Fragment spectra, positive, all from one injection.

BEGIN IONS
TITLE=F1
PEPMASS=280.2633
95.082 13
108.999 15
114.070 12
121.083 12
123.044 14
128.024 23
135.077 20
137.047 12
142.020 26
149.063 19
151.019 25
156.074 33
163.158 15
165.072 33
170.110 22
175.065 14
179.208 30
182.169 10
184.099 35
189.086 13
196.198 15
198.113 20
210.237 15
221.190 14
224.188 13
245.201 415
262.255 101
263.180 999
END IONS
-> Ion formula C18H34NO+; adduct and structure open. This scan alone may not settle the call. Some main peaks are unassigned, so the spectrum may be mixed. RT 1678 s.

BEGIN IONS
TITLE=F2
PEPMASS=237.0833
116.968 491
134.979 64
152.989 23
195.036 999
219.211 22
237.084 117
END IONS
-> Reads as calcium adduct ion (CaC8H21O3S+). RT 1678 s.

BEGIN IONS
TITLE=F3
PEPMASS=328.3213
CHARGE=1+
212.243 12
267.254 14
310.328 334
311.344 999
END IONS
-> Ion formula C20H42NO2+; adduct and structure open. Some main peaks are unassigned, so the spectrum may be mixed. RT 1677 s.

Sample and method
Organism: Homo sapiens
Mass spectrometer: LTQ Orbitrap Velos
Study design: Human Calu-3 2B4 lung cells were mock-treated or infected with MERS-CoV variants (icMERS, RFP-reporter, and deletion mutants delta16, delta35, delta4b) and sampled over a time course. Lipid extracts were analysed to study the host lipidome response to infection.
This injection: treatment: icMERS-CoV infection; method: lipidomics, positive mode; material: Calu-3 2B4 cells; time: 3 hours
Data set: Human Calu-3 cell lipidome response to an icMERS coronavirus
